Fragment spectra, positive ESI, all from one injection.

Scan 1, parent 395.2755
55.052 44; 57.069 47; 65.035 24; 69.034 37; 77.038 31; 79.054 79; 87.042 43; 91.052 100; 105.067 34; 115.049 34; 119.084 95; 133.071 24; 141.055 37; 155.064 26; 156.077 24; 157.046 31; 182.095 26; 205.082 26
Best ion formula, uncertain: C23H39O5+. A better scan would help confirm this. Much of the strong signal is not assigned to this ion. Eluted at 151 s.

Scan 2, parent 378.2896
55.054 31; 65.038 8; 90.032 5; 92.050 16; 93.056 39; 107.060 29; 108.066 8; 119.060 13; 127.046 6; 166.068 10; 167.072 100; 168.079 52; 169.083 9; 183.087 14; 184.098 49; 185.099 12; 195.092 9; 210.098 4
Low-mass fragments fit 92.050 C6H6N+, 65.038 C5H5+, 55.054 C4H7+. Eluted at 152 s.

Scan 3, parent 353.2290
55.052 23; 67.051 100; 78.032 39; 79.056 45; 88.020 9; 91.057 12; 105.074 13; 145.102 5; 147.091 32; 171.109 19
Best ion formula, uncertain: C20H33O5+. A better scan would help confirm this. Much of the strong signal is not assigned to this ion. Eluted at 147 s.

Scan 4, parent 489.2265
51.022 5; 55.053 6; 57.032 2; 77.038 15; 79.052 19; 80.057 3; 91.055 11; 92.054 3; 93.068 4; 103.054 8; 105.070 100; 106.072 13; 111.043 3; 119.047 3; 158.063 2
Low-mass fragments fit 105.070 C8H9+, 55.053 C4H7+. Eluted at 164 s.

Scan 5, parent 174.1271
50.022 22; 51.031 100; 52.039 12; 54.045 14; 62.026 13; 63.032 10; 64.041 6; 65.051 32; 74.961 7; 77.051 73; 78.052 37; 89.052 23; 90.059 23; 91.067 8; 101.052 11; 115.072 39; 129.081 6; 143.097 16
Ion formula C12H16N+; adduct and structure open. A better scan would help confirm this. Much of the strong signal is not assigned to this ion. Eluted at 154 s.

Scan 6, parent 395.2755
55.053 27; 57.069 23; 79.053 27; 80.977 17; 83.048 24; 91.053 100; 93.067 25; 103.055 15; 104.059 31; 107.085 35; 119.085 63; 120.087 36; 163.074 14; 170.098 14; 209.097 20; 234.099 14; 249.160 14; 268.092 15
Best ion formula, uncertain: C23H39O5+. A better scan would help confirm this. Eluted at 150 s.
Candidates for C23H38O5 [M+H]+, with the chance of each: 0.26 Gemeprost, CCCCC(C)(C)C(O)C=CC1C(O)CC(=O)C1CCCCC=CC(=O)OC | 0.74 not listed
Peak assignments: 55.053 = C4H7+ | 57.069 = C4H9+ | 79.053 = C6H7+ | 83.048 = C5H7O+ | 91.053 = C7H7+ | 103.055 = C8H7+ | 107.085 = C8H11+ | 119.085 = C9H11+ | 163.074 = C10H11O2+ | 209.097 = C15H13O+

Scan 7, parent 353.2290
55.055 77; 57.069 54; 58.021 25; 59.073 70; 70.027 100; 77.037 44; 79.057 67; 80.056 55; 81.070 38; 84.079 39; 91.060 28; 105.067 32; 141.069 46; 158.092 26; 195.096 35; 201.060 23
Low-mass fragments fit 84.079 C5H10N+, 81.070 C6H9+, 70.027 C3H4NO+, 57.069 C4H9+, 55.055 C4H7+. Eluted at 146 s.

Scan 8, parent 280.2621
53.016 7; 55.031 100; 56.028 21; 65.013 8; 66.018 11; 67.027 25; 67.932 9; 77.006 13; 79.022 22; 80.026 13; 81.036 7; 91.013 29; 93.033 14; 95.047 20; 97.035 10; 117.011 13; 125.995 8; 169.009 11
Best ion formula, uncertain: C18H34NO+. Much of the strong signal is not assigned to this ion. Eluted at 160 s.

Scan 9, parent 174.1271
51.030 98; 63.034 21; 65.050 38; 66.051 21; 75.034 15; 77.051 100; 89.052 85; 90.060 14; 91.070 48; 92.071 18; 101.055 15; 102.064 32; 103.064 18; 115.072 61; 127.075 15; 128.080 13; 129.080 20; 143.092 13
Ion formula C12H16N+; adduct and structure open. A better scan would help confirm this. Much of the strong signal is not assigned to this ion. Eluted at 154 s.

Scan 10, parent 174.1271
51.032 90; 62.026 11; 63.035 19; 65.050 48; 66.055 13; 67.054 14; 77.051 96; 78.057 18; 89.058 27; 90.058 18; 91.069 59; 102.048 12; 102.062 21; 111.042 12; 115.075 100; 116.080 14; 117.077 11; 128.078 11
Ion formula C12H16N+; adduct and structure open. A better scan would help confirm this. Much of the strong signal is not assigned to this ion. Eluted at 153 s.

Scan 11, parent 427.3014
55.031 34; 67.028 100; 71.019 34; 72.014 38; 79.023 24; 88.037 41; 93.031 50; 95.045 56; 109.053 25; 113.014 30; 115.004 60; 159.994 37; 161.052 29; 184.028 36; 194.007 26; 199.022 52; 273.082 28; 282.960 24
Low-mass fragments fit 67.028 C3H3N2+. Eluted at 160 s.

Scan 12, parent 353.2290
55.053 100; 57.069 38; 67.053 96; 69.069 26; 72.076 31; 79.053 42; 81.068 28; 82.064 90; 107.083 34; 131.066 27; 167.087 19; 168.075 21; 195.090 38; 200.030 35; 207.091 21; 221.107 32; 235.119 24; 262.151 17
Best ion formula, uncertain: C20H33O5+. A better scan would help confirm this. Eluted at 148 s.

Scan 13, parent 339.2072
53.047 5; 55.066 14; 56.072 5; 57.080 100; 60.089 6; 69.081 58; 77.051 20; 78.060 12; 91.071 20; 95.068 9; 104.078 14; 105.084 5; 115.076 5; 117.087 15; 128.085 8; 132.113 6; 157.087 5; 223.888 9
Best ion formula, uncertain: C21H27N2O2+. A better scan would help confirm this. Much of the strong signal is not assigned to this ion. Eluted at 155 s.

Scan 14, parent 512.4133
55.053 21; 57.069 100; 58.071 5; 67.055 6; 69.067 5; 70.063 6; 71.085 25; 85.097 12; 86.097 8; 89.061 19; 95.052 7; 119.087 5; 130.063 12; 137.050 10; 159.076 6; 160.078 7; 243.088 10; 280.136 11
Ion C26H58NO8+, likely [M+NH4]+ of C26H54O8; structure open. Eluted at 158 s.
Candidates for C26H54O8 [M+NH4]+, with the chance of each: 0.44 Dodecylheptaglycol, CCCCCCCCCCCCOCCOCCOCCOCCOCCOCCOCCO | 0.56 not listed
Peak assignments: 55.053 = C4H7+ | 57.069 = C4H9+ | 67.055 = C5H7+ | 71.085 = C5H11+

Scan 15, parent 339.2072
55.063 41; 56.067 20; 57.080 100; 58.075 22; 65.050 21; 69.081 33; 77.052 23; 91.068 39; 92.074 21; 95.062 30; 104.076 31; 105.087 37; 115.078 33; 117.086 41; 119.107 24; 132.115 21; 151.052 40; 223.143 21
Best ion formula, uncertain: C21H27N2O2+. A better scan would help confirm this. Much of the strong signal is not assigned to this ion. Eluted at 156 s.

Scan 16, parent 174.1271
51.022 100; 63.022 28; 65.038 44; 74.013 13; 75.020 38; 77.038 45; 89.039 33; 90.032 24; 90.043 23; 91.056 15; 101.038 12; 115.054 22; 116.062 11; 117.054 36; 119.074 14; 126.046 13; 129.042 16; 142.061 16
[M+H]+ of C12H15N; best candidate, uncertain: 2,2,4-Trimethyl-1,2-dihydroquinoline, CC1=CC(C)(C)Nc2ccccc21. Eluted at 149 s.
Candidates for C12H15N [M+H]+, with the chance of each: 0.54 2,2,4-Trimethyl-1,2-dihydroquinoline, CC1=CC(C)(C)Nc2ccccc21 | 0.46 not listed
Peak assignments: 51.022 = C4H3+ | 63.022 = C5H3+ | 65.038 = C5H5+ | 77.038 = C6H5+ (loss of C6H11N) | 89.039 = C7H5+ (loss of C5H11N) | 90.032 = C6H4N+ (loss of C6H12) | 101.038 = C8H5+ (loss of C4H11N) | 115.054 = C9H7+ (loss of C3H9N)

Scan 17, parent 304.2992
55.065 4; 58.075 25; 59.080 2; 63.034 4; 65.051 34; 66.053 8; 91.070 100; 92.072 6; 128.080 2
Ion formula C21H38N+; adduct and structure open. Much of the strong signal is not assigned to this ion. Eluted at 155 s.

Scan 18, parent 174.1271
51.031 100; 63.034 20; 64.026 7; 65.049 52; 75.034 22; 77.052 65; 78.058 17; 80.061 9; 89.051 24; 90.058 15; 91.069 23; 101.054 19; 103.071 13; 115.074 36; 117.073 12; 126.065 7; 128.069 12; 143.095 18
Ion formula C12H16N+; adduct and structure open. A better scan would help confirm this. Much of the strong signal is not assigned to this ion. Eluted at 153 s.

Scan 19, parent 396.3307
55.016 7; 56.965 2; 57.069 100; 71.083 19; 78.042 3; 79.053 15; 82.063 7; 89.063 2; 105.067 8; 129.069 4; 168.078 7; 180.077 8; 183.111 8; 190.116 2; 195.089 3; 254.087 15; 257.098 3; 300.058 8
Ion C20H46NO6+, likely [M+NH4]+ of C20H42O6; structure open. Likely class: Organooxygen compounds. A better scan would help confirm this. Eluted at 145 s.
Candidates for C20H42O6 [M+NH4]+, with the chance of each: 0.27 2-[2-[2-[2-(2-decoxyethoxy)ethoxy]ethoxy]ethoxy]ethanol, CCCCCCCCCCOCCOCCOCCOCCOCCO | 0.04 CCCCCCC(C)CCOCCOCCOCCOCCOCCO | 0.69 not listed
Peak assignments: 57.069 = C4H9+ | 79.053 = C6H7+ | 129.069 = C10H9+

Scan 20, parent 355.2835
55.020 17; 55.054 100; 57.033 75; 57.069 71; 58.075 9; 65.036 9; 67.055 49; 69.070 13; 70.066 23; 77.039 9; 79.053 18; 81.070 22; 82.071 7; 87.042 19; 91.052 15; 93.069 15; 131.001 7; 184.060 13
Low-mass fragments fit 81.070 C6H9+, 77.039 C6H5+, 70.066 C4H8N+, 69.070 C5H9+, 67.055 C5H7+, 57.069 C4H9+, 57.033 C3H5O+, 55.054 C4H7+. Eluted at 151 s.

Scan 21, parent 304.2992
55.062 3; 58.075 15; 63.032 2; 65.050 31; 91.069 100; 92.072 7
Ion formula C21H38N+; adduct and structure open. Much of the strong signal is not assigned to this ion. Eluted at 154 s.

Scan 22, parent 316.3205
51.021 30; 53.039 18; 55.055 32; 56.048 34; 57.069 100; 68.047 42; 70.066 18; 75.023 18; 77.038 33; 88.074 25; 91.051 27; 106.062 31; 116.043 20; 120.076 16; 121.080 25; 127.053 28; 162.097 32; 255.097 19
Best ion formula, uncertain: C19H42NO2+. Eluted at 149 s.

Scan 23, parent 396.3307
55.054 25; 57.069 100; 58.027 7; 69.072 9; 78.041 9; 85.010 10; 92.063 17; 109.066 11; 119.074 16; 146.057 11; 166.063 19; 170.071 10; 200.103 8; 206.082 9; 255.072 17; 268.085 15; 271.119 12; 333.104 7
Ion C20H46NO6+, likely [M+NH4]+ of C20H42O6; structure open. Likely class: Organooxygen compounds. A better scan would help confirm this. Eluted at 146 s.
Peak assignments: 55.054 = C4H7+ | 57.069 = C4H9+

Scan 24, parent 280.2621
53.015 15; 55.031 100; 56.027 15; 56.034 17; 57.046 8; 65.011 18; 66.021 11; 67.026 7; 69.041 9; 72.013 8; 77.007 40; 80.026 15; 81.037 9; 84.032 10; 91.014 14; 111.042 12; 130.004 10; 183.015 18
Ion formula C18H34NO+; adduct and structure open. A better scan would help confirm this. Much of the strong signal is not assigned to this ion. Eluted at 160 s.

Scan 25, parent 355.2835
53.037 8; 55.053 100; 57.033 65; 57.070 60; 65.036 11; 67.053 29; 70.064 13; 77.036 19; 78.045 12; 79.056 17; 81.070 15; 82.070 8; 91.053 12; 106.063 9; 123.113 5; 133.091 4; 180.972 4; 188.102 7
Low-mass fragments fit 81.070 C6H9+, 79.056 C6H7+, 70.064 C4H8N+, 57.070 C4H9+, 57.033 C3H5O+, 55.053 C4H7+. Eluted at 152 s.

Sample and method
Sample origin: Antarctic bacteria
Acquired on: Agilent QTOF
Sample: medium: M2
Study: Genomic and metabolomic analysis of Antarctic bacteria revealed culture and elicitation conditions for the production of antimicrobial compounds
